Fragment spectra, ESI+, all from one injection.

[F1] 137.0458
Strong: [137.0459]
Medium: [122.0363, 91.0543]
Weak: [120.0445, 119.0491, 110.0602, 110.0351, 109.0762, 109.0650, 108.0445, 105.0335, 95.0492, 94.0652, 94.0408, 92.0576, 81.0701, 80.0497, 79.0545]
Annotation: Ion C5H5N4O+, likely [M+H]+ of C5H4N4O; structure open. Elutes at 37 s.

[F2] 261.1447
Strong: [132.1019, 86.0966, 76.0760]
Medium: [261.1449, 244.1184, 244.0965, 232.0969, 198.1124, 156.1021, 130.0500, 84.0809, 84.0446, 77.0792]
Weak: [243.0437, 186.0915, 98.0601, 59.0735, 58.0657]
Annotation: Tentatively gamma-Glutamylleucine, CC(C)CC(NC(=O)CCC(N)C(=O)O)C(=O)O or a related isomer (C11H20N2O5, [M+H]+). (p = 0.53). Elutes at 36 s.
Peaks: 58.0657 = C3H8N+; 76.0760 = C3H10NO+; 84.0446 = C4H6NO+; 84.0809 = C5H10N+; 86.0966 = C5H12N+; 98.0601 = C5H8NO+; 130.0500 = C5H8NO3+; 132.1019 = C6H14NO2+; 156.1021 = C8H14NO2+; 198.1124 = C10H16NO3+ (CH5NO2 lost); 244.1184 = C11H18NO5+ (NH3 lost); 261.1449 = C11H21N2O5+ precursor
Candidates for C11H20N2O5 [M+H]+, with the chance of each: gamma-Glutamylleucine, CC(C)CC(NC(=O)CCC(N)C(=O)O)C(=O)O (0.53); gamma-Glu-Ile, CCC(C)C(NC(=O)CCC(N)C(=O)O)C(=O)O (0.14); 2-[[(4S)-4-amino-4-carboxybutanoyl]amino]hexanoic acid, CCCCC(NC(=O)CCC(N)C(=O)O)C(=O)O (0.04); none of these (0.29)

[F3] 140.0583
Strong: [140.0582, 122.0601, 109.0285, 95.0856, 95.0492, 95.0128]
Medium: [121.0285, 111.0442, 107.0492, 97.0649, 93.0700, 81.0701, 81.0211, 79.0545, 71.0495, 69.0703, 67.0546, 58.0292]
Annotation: By mass alone: 111.0442 C6H7O2+, 109.0285 C6H5O2+, 95.0492 C6H7O+, 95.0128 C5H3O2+, 79.0545 C6H7+, 71.0495 C4H7O+, 67.0546 C5H7+. No confident formula. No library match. Elutes at 27 s.

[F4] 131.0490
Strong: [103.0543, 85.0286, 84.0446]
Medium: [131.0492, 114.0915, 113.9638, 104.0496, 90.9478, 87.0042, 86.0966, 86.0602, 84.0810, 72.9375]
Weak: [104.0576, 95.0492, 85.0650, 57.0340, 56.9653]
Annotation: Mass differences fit CO to 103.0543. By mass alone: 103.0543 C8H7+, 84.0810 C5H10N+. No confident formula. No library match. Elutes at 34 s.

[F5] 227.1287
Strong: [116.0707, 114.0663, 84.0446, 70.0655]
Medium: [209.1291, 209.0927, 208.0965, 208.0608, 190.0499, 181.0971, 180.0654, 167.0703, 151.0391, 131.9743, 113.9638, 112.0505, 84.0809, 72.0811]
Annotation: By mass alone: 84.0809 C5H10N+, 72.0811 C4H10N+, 70.0655 C4H8N+. No confident formula. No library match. Elutes at 32 s.

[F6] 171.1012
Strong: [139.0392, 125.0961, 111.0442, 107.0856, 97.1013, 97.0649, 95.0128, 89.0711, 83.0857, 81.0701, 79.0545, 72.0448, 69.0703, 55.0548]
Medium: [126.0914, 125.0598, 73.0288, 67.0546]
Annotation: Composition C9H15O3+; not identified further. (p = 1.00). Elutes at 27 s.
Peaks: 55.0548 = C4H7+; 67.0546 = C5H7+; 69.0703 = C5H9+; 73.0288 = C3H5O2+ (C6H10O lost); 79.0545 = C6H7+ (C3H8O3 lost); 81.0701 = C6H9+ (C3H6O3 lost); 83.0857 = C6H11+ (C3H4O3 lost); 97.0649 = C6H9O+ (C3H6O2 lost); 97.1013 = C7H13+ (C2H2O3 lost); 107.0856 = C8H11+ (CH2O2 + H2O lost); 111.0442 = C6H7O2+ (C3H8O lost); 125.0598 = C7H9O2+ (C2H6O lost); 125.0961 = C8H13O+ (CH2O2 lost)
Candidates, with the chance of each: Azelaic acid, O=C(O)CCCCCCCC(=O)O as [M+H-H2O]+ (0.23); 3-pentan-3-yloxolane-2,5-dione, CCC(CC)C1CC(=O)OC1=O as [M+H]+ (0.04); none of these (0.73)

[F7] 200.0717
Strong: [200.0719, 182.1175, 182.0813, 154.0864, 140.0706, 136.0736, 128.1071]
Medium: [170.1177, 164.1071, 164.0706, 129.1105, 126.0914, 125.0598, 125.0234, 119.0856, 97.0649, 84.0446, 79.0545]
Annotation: Composition C7H15NNaO2S+; not identified further. This ion alone may not settle the call. Elutes at 36 s.

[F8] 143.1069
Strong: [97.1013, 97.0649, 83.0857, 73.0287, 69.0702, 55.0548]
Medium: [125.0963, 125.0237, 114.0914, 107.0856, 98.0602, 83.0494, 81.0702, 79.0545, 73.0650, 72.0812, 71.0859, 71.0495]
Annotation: Ion C8H15O2+, likely [M+H]+ of C8H14O2; structure open. (p = 0.80). Elutes at 29 s.
Peaks: 55.0548 = C4H7+ (C4H8O2 lost); 69.0702 = C5H9+ (C3H6O2 lost); 71.0495 = C4H7O+ (C4H8O lost); 71.0859 = C5H11+ (C3H4O2 lost); 73.0287 = C3H5O2+ (C5H10 lost); 73.0650 = C4H9O+ (C4H6O lost); 79.0545 = C6H7+ (C2H8O2 lost); 81.0702 = C6H9+ (C2H6O2 lost); 83.0494 = C5H7O+ (C3H8O lost); 83.0857 = C6H11+ (C2H4O2 lost); 97.0649 = C6H9O+ (C2H6O lost); 97.1013 = C7H13+ (CH2O2 lost); 107.0856 = C8H11+ (2 H2O lost); 125.0963 = C8H13O+ (H2O lost)
Candidates for C8H14O2 [M+H]+, with the chance of each: CCCC1CCCC(=O)O1 (0.10); none of these (0.90)

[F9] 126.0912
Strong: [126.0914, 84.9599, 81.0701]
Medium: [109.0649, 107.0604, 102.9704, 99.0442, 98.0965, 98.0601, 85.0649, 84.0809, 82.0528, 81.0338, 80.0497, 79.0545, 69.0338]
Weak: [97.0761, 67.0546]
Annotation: Composition C7H12NO+; not identified further. Possibly formed in the source. (p = 0.94). Elutes at 33 s.
Peaks: 67.0546 = C5H7+ (C2H5NO lost); 69.0338 = C4H5O+ (C3H7N lost); 79.0545 = C6H7+ (CH5NO lost); 80.0497 = C5H6N+ (C2H6O lost); 81.0338 = C5H5O+ (C2H7N lost); 81.0701 = C6H9+ (CH3NO lost); 84.0809 = C5H10N+ (C2H2O lost); 85.0649 = C5H9O+ (C2H3N lost); 98.0601 = C5H8NO+ (C2H4 lost); 98.0965 = C6H12N+ (CO lost); 109.0649 = C7H9O+ (NH3 lost); 126.0914 = C7H12NO+ precursor

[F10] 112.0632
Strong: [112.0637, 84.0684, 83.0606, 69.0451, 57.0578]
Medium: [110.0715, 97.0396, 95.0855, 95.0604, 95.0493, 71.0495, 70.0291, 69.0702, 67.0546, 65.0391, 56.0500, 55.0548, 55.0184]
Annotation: Mass differences fit CO to 84.0684. By mass alone: 97.0396 C4H5N2O+, 95.0604 C5H7N2+, 83.0606 C4H7N2+, 71.0495 C4H7O+, 70.0291 C3H4NO+, 69.0451 C3H5N2+, 67.0546 C5H7+, 65.0391 C5H5+, 56.0500 C3H6N+, 55.0548 C4H7+, 55.0184 C3H3O+. No confident formula. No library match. Elutes at 27 s.

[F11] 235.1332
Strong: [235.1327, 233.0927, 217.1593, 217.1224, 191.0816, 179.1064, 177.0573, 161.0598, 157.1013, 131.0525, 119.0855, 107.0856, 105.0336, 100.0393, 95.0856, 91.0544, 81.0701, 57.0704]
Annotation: Tentative composition C14H19O3+. (p = 0.83). Elutes at 26 s.
Peaks: 57.0704 = C4H9+; 81.0701 = C6H9+; 91.0544 = C7H7+; 95.0856 = C7H11+; 105.0336 = C7H5O+; 107.0856 = C8H11+; 119.0855 = C9H11+; 157.1013 = C12H13+ (C2H6O3 lost); 161.0598 = C10H9O2+ (C4H10O lost); 179.1064 = C11H15O2+ (C3H4O lost); 217.1224 = C14H17O2+ (H2O lost); 235.1327 = C14H19O3+ precursor

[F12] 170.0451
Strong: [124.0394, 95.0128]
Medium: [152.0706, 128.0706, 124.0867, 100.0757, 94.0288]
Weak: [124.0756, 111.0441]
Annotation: Likely N-(2-furoyl)glycine, O=C(O)CNC(=O)c1ccco1 (C7H7NO4, [M+H]+). Class: Carboxylic acids and derivatives. (p = 0.79). Elutes at 36 s.
Peaks: 94.0288 = C5H4NO+ (C2H4O3 lost); 95.0128 = C5H3O2+ (C2H5NO2 lost); 111.0441 = C6H7O2+ (CHNO2 lost); 124.0394 = C6H6NO2+ (CH2O2 lost)
Candidates for C7H7NO4 [M+H]+, with the chance of each: N-(2-furoyl)glycine, O=C(O)CNC(=O)c1ccco1 (0.79); none of these (0.21)

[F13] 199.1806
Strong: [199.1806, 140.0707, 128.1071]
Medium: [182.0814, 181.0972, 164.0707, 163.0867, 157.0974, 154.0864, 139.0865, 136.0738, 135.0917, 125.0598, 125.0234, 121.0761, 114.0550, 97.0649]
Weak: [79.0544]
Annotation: Tentative composition C11H23N2O+. Elutes at 33 s.

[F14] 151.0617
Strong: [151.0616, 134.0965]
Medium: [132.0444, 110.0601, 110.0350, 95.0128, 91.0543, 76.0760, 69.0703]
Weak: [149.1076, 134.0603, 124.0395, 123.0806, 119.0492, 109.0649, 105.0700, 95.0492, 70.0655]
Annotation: Tentative composition C6H7N4O+. Elutes at 33 s.

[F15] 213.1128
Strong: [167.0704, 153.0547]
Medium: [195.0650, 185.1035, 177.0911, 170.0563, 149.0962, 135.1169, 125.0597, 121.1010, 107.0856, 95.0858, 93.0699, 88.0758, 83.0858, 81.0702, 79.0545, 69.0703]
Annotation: Ion C11H17O4+, likely [M+H]+ of C11H16O4; structure open. (p = 0.80). Elutes at 30 s.
Peaks: 69.0703 = C5H9+; 79.0545 = C6H7+; 81.0702 = C6H9+; 83.0858 = C6H11+; 93.0699 = C7H9+; 95.0858 = C7H11+; 107.0856 = C8H11+; 121.1010 = C9H13+ (C2H4O4 lost); 125.0597 = C7H9O2+ (C4H8O2 lost); 135.1169 = C10H15+ (CH2O4 lost); 149.0962 = C10H13O+ (CH2O2 + H2O lost); 153.0547 = C8H9O3+ (C3H8O lost); 167.0704 = C9H11O3+ (C2H6O lost); 177.0911 = C11H13O2+ (2 H2O lost)

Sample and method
Species: Homo sapiens
Instrument: Q Exactive
Preparation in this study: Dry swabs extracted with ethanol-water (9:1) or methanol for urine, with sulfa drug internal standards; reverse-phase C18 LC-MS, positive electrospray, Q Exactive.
Material: urine
Clinical group: healthy
Extract: methanol
Method: C18 positive ESI, Q Exactive
Project: Amerindians UrbanizationGradient
